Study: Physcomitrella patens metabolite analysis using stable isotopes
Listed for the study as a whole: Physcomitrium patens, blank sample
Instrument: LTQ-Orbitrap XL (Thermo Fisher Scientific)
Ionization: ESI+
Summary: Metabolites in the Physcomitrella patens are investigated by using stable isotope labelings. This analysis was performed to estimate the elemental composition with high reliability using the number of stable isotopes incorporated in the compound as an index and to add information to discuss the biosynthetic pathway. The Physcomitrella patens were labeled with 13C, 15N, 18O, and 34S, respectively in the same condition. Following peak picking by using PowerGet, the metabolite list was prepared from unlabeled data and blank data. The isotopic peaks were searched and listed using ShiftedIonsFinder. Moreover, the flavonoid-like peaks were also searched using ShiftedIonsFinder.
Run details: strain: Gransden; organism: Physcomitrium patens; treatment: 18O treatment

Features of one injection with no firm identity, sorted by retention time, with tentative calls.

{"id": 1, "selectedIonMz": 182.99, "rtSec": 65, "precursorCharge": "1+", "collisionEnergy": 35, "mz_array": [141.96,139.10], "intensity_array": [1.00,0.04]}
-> Likely inorganic or metal-containing ion. This scan alone may not settle the call. (p = 0.78)

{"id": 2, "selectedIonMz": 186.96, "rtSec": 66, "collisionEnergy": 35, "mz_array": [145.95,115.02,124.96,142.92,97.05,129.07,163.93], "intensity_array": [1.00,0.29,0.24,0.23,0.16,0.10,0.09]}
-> Likely inorganic or metal-containing ion. (p = 0.65)

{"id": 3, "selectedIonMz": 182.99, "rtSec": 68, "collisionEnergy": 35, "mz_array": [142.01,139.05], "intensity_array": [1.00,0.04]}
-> Likely inorganic or metal-containing ion. This scan alone may not settle the call. (p = 0.78)

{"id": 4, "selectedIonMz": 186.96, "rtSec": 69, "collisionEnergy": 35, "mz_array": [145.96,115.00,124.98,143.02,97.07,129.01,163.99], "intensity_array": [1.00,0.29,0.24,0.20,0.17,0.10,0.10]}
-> Likely inorganic or metal-containing ion. This scan alone may not settle the call. (p = 0.77)

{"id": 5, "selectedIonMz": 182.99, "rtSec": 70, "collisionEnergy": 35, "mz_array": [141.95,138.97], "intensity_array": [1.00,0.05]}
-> Likely inorganic or metal-containing ion. This scan alone may not settle the call. (p = 0.78)

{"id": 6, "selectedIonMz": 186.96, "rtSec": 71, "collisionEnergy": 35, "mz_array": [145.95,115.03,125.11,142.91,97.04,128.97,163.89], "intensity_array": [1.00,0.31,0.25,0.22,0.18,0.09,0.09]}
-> Likely inorganic or metal-containing ion. This scan alone may not settle the call. (p = 0.78)

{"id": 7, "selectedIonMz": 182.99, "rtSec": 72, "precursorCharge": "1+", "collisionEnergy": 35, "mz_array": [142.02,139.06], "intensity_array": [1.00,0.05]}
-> Likely inorganic or metal-containing ion. This scan alone may not settle the call. (p = 0.78)

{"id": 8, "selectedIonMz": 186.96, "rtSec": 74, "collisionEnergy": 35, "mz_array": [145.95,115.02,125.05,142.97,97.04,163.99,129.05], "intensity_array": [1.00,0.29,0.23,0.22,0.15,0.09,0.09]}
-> Likely inorganic or metal-containing ion. This scan alone may not settle the call. (p = 0.78)

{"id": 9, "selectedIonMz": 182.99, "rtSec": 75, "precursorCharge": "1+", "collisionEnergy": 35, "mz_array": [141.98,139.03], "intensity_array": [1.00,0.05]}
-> Likely inorganic or metal-containing ion. (p = 0.65)

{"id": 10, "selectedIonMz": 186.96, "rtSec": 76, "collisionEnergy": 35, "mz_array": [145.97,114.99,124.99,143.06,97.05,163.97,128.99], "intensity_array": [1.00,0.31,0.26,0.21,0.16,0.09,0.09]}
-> Likely inorganic or metal-containing ion. (p = 0.80)

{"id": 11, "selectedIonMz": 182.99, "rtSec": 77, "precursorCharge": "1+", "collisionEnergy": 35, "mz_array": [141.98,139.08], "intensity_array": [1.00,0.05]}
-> Likely inorganic or metal-containing ion. (p = 0.65)

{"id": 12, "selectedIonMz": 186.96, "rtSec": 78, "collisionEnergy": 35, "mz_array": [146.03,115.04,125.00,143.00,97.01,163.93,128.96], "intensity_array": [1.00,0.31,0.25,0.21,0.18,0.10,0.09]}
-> Likely inorganic or metal-containing ion. This scan alone may not settle the call. (p = 0.78)

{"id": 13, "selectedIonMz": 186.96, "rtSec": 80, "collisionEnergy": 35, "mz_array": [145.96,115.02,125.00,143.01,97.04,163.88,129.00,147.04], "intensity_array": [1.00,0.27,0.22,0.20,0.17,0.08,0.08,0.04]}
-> Likely inorganic or metal-containing ion. This scan alone may not settle the call. (p = 0.78)

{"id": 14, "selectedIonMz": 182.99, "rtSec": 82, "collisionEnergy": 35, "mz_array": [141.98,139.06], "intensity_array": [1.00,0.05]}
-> Likely inorganic or metal-containing ion. (p = 0.65)

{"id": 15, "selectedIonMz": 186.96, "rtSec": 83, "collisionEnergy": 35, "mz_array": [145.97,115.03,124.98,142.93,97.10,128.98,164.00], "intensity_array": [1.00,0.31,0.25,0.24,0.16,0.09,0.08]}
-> Likely inorganic or metal-containing ion. This scan alone may not settle the call. (p = 0.78)
